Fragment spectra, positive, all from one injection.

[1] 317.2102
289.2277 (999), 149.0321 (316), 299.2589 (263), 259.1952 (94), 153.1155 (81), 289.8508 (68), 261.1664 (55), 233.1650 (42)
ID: The ion is C20H29O3+. A better scan would help confirm this. Some main peaks are unassigned, so the spectrum may be mixed. Observed at 11.2 min.

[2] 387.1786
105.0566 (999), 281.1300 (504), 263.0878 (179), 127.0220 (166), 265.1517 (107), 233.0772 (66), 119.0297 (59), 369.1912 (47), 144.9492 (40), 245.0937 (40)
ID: Ion formula probably C22H27O6+. Another ion of the same compound would help confirm this. Some main peaks are unassigned, so the spectrum may be mixed. Observed at 7.4 min.

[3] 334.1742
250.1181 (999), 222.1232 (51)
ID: Tentative formulas, best first: C17H24N3O4+ 0.67. If right, neutral C17H23N3O4, [M+H]+. Assuming C17H24N3O4+: main product ions: 250.1181 C12H16N3O3+, 222.1232 C11H16N3O2+. Observed at 7.1 min.

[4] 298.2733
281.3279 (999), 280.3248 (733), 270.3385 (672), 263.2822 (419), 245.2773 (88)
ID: The ion is C18H36NO2+. Some main peaks are unassigned, so the spectrum may be mixed. Observed at 16.4 min.

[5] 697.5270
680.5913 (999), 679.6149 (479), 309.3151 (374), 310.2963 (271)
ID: Ion formula probably C36H74NO11+. The selected precursor is its M+1 isotope peak. Observed at 24.5 min.

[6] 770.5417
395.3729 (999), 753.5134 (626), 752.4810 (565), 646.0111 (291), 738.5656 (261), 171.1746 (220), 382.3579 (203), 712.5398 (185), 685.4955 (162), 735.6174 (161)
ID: Neutral losses: NH3 to 753.5134. Fragments with one fitting formula: 171.1746 C11H23O+. Observed at 7.3 min.

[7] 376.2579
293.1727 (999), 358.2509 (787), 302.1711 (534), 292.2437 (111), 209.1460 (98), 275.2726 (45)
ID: Ion formula probably C21H34N3O3+. Another ion of the same compound would help confirm this. Observed at 7.6 min.

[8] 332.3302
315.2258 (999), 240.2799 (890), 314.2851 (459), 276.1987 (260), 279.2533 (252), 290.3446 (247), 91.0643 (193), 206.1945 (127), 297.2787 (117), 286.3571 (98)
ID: Ion formula probably C23H42N+. Observed at 18.8 min.

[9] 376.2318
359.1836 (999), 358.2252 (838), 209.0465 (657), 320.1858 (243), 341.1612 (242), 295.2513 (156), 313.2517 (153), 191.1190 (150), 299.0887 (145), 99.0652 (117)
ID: Unknown. Observed at 6.7 min.

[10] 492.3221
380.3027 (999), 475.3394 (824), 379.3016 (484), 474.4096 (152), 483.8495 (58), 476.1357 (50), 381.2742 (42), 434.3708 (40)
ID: Ion formula probably C28H47NO4P+. Another ion of the same compound would help confirm this. Observed at 16.9 min.

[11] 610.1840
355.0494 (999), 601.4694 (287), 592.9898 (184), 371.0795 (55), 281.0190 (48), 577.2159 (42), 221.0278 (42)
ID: Reads as siloxane background ion. A better scan would help confirm this. Observed at 11.7 min.

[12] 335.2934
335.2929 (999, C22H39O2+ precursor), 109.1009 (107, C8H13+), 95.0854 (106, C7H11+), 317.2826 (105, C22H37O+), 123.1165 (103, C9H15+), 137.1321 (57, C10H17+), 121.1008 (32, C9H13+), 151.1477 (31, C11H19+), 135.1165 (30, C10H15+), 97.1009 (21, C7H13+)
ID: Ion C22H39O2+, likely [M+H]+ of C22H38O2; structure open. Likely class: Fatty Acyls. Observed at 20.9 min.

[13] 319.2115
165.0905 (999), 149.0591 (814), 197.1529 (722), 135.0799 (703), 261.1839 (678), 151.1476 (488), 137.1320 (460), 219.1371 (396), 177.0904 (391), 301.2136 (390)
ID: Fragments with one fitting formula: 151.1476 C11H19+, 137.1320 C10H17+. Tentative formulas, best first: C17H27N4O2+ 0.27. Observed at 15.1 min.

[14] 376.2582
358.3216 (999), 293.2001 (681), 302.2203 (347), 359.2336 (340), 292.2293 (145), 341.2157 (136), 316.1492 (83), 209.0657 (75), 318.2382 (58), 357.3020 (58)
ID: Ion formula probably C21H34N3O3+. Observed at 13.1 min.

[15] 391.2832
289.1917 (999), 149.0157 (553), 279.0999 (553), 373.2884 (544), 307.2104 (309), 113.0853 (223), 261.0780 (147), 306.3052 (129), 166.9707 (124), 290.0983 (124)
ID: The ion is C24H39O4+. A better scan would help confirm this. Some main peaks are unassigned, so the spectrum may be mixed. Observed at 9.6 min.

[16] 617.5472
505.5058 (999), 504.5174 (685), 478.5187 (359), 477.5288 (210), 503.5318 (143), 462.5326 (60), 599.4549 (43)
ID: Reads as inorganic or metal-containing ion. Observed at 20.8 min.

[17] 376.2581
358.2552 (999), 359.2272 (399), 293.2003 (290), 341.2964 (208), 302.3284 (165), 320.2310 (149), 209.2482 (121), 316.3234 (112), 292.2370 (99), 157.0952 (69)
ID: Ion formula probably C21H34N3O3+. Observed at 18.1 min.

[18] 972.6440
133.0854 (999, C6H13O3+), 277.2152 (740, C18H29O2+), 233.1891 (719, C16H25O+), 121.0644 (247, C8H9O+), 147.0798 (217, C10H11O+), 165.0903 (179, C10H13O2+), 177.1116 (166, C8H17O4+), 131.0698 (126, C6H11O3+), 149.0953 (96, C10H13O+), 259.2048 (76, C18H27O+)
ID: Ion C48H94NO18+, likely [M+NH4]+ of C48H90O18; structure open. Observed at 12.0 min.
Possible structures for C48H90O18 [M+NH4]+ (probability): 0.20 CC(C)(C)CC(C)(C)c1ccc(OCCOCCOCCOCCOCCOCCOCCOCCOCCOCCOCCOCCOCCOCCOCCOCCOCCO)cc1; 0.18 CCCCCCCCc1ccc(OCCOCCOCCOCCOCCOCCOCCOCCOCCOCCOCCOCCOCCOCCOCCOCCOCCO)cc1; 0.62 something else

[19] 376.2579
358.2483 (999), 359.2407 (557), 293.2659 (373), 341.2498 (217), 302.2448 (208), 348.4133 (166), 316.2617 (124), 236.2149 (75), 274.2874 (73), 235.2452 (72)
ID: Ion formula probably C21H34N3O3+. Observed at 19.2 min.

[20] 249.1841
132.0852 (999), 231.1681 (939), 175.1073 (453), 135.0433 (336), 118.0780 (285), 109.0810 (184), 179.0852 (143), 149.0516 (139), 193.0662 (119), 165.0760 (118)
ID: Ion formula probably C16H25O2+. Some main peaks are unassigned, so the spectrum may be mixed. Observed at 21.0 min.

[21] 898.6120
133.0855 (999, C6H13O3+), 247.2048 (636, C17H27O+), 291.2309 (634, C19H31O2+), 177.1115 (200, C8H17O4+), 147.0799 (185, C10H11O+), 121.0645 (173, C8H9O+), 165.0907 (137, C10H13O2+), 131.0700 (112, C6H11O3+), 149.0955 (107, C10H13O+), 273.2202 (74, C19H29O+)
ID: Tentatively CCCCCCCCCc1ccc(OCCOCCOCCOCCOCCOCCOCCOCCOCCOCCOCCOCCOCCOCCOCCO)cc1 or a related isomer (C45H84O16, [M+NH4]+). Observed at 14.9 min.
Possible structures for C45H84O16 [M+NH4]+ (probability): 0.16 CCCCCCCCCc1ccc(OCCOCCOCCOCCOCCOCCOCCOCCOCCOCCOCCOCCOCCOCCOCCO)cc1; 0.04 CCCCCC(C)(CC)c1ccc(OCCOCCOCCOCCOCCOCCOCCOCCOCCOCCOCCOCCOCCOCCOCCO)cc1; 0.80 something else

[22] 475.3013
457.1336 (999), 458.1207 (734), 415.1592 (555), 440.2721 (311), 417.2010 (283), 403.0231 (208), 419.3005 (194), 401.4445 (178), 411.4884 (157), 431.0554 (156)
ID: Unassigned. Observed at 1.9 min.

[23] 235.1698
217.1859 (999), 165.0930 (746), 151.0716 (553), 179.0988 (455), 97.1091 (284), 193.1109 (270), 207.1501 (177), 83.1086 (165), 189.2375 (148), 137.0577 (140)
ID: The ion is C15H23O2+. A better scan would help confirm this. Some main peaks are unassigned, so the spectrum may be mixed. Observed at 14.9 min.

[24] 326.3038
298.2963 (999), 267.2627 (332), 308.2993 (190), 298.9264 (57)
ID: Ion formula probably C20H40NO2+. Some main peaks are unassigned, so the spectrum may be mixed. Observed at 24.0 min.

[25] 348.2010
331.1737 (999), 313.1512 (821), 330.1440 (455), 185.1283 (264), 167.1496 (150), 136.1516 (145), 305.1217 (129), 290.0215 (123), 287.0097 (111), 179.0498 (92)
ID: Neutral losses: NH3 to 331.1737. Observed at 2.1 min.

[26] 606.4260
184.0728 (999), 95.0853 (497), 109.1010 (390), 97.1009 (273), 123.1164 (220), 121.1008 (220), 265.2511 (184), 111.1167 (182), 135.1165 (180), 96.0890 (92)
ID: Fragments with one fitting formula: 135.1165 C10H15+, 123.1164 C9H15+, 121.1008 C9H13+, 111.1167 C8H15+, 109.1010 C8H13+, 97.1009 C7H13+, 95.0853 C7H11+. Tentative formulas, best first: C35H61NO5P+ 0.23. Observed at 19.5 min.

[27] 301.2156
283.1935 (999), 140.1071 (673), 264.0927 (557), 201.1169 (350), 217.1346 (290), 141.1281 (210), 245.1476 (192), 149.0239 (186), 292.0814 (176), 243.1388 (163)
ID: Ion formula probably C20H29O2+. A better scan would help confirm this. Some main peaks are unassigned, so the spectrum may be mixed. Observed at 16.0 min.

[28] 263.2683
132.1380 (999, C7H18NO+), 151.0750 (138), 245.2255 (129), 179.1061 (84), 109.1009 (60, C8H13+), 135.0801 (57), 123.1165 (54, C9H15+), 149.0957 (54), 127.0387 (52), 175.1111 (50)
ID: Ion formula probably C14H35N2O2+. This spectrum alone may not be enough to confirm it. Observed at 18.6 min.

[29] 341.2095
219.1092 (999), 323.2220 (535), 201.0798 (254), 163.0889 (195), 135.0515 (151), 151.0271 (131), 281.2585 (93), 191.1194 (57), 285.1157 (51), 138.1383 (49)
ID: The ion is C22H29O3+. A better scan would help confirm this. Some main peaks are unassigned, so the spectrum may be mixed. Observed at 17.2 min.

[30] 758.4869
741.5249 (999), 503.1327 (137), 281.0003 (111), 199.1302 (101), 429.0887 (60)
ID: The ion is C36H72NO15+. A better scan would help confirm this. Some main peaks are unassigned, so the spectrum may be mixed. Observed at 10.5 min.

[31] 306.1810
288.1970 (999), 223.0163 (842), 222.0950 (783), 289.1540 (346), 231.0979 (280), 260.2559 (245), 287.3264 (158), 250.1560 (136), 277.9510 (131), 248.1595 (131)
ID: Neutral losses: NH3 to 289.1540. Observed at 11.8 min.

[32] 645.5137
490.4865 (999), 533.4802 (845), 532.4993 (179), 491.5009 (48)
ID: Reads as inorganic or metal-containing ion. A better scan would help confirm this. Observed at 22.5 min.

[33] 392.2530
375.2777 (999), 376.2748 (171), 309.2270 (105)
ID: The ion is C21H34N3O4+. A better scan would help confirm this. Some main peaks are unassigned, so the spectrum may be mixed. Observed at 10.3 min.

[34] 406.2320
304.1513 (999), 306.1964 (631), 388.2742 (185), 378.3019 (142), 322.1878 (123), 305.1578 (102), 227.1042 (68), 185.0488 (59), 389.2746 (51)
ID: The ion is C21H32N3O5+. A better scan would help confirm this. Observed at 9.6 min.

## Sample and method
Sample origin: Homo sapiens
Instrument: LTQ Orbitrap Velos
Time: 24 h
Material: primary lung fibroblasts
Method: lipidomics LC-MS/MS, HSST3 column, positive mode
Treatment: mock infection (control)
Data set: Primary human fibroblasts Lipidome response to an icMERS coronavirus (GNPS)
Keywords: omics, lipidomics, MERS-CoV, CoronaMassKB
